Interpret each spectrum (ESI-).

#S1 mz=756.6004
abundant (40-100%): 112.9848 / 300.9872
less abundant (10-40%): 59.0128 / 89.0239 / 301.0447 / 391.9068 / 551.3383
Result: Tentative composition C43H82NO9-. This scan alone may not settle the call. The spectrum may be mixed. RT 10.6 min. Energy setting: 40.

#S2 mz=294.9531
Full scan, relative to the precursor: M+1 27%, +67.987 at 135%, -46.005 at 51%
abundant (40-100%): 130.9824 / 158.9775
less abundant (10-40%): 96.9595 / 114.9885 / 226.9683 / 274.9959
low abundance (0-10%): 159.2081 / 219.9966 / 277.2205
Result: Reads as inorganic or metal-containing ion. Estimated probability 0.80. RT 10.6 min. Energy setting: 40.

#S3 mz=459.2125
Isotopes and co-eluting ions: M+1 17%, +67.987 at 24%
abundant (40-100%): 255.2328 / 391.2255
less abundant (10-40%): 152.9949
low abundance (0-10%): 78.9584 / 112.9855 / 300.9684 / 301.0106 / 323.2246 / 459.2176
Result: Tentative composition C20H37NaO8P-. Another ion of the same compound would help confirm this. RT 10.6 min. Energy setting: 40.

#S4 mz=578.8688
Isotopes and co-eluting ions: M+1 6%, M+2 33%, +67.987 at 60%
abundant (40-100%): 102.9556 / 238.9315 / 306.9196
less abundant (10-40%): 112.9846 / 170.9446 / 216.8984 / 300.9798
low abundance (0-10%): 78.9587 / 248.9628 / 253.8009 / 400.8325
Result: Reads as inorganic or metal-containing ion. Estimated probability 0.80. RT 10.5 min. Energy setting: 40.

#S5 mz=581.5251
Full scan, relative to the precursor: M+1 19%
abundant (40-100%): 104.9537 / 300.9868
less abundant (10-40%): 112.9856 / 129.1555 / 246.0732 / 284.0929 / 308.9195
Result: Reads as inorganic or metal-containing ion. Estimated probability 0.80. RT 10.6 min. Energy setting: 40.

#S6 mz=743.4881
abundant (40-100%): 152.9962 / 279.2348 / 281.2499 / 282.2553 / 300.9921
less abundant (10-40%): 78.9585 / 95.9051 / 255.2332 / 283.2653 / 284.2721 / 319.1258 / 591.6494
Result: Ion formula C40H72O10P-; adduct and structure open. The spectrum may be mixed. RT 10.6 min. Energy setting: 40.

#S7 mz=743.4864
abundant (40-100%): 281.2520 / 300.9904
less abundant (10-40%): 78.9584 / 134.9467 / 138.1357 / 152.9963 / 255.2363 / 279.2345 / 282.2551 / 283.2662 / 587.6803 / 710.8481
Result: Ion formula C40H72O10P-; adduct and structure open. This scan alone may not settle the call. The spectrum may be mixed. RT 10.6 min. Energy setting: 40.

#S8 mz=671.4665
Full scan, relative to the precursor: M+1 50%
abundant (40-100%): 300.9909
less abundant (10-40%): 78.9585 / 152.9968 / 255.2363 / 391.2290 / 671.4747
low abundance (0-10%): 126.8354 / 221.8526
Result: Tentative composition C37H68O8P-. RT 10.5 min. Energy setting: 40.

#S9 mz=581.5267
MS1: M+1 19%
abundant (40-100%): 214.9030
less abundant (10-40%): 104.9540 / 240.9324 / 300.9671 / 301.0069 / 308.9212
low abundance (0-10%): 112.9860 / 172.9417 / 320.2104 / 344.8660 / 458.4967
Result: Reads as inorganic or metal-containing ion. Estimated probability 0.65. RT 10.6 min. Energy setting: 40.

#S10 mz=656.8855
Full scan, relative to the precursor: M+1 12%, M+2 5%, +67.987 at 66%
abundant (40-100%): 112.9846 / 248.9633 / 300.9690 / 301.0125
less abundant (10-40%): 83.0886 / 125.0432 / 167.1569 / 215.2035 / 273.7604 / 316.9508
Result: Reads as inorganic or metal-containing ion. Estimated probability 0.80. RT 10.5 min. Energy setting: 40.

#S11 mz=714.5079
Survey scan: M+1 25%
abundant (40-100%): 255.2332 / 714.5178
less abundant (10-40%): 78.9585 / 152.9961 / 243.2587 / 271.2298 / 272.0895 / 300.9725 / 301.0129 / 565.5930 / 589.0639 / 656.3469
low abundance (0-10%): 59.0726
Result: Ion formula C39H73NO8P-; adduct and structure open. This scan alone may not settle the call. RT 10.6 min. Energy setting: 40.

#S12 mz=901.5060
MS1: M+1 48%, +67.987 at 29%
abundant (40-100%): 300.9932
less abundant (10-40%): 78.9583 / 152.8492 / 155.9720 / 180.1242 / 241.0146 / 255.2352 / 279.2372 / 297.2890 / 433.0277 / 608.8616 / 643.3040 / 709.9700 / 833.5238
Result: Tentative composition C44H79NaO15P-. Another ion of the same compound would help confirm this. RT 10.6 min. Energy setting: 40.

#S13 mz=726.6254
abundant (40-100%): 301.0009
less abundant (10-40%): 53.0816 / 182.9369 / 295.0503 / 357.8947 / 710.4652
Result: Tentative composition C43H84NO7-. Another ion of the same compound would help confirm this. The spectrum may be mixed. RT 10.6 min. Energy setting: 40.

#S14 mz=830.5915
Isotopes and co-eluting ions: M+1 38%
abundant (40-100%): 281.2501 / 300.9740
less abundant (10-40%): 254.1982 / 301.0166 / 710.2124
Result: Ion formula C45H85NO10P-; adduct and structure open. RT 10.6 min. Energy setting: 40.

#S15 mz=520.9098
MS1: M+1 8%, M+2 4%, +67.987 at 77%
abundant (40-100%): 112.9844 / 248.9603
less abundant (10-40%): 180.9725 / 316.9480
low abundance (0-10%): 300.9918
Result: Reads as inorganic or metal-containing ion. Estimated probability 0.80. RT 10.6 min. Energy setting: 40.

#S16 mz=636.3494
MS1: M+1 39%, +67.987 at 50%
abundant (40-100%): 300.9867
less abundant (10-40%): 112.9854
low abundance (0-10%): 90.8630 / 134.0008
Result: Tentative composition C28H56NNaO11P-. Another ion of the same compound would help confirm this. RT 10.6 min. Energy setting: 40.

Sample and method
Organism: Triticum aestivum
Instrument: Thermo Q Exactive HF-X Orbitrap
Method: negative polarity, C18
Extract: 80% methanol
Strain: Zhoumai 22
Material: grain
Sample metadata: sample source: wheat grains; cultivar: ZM22
Dataset: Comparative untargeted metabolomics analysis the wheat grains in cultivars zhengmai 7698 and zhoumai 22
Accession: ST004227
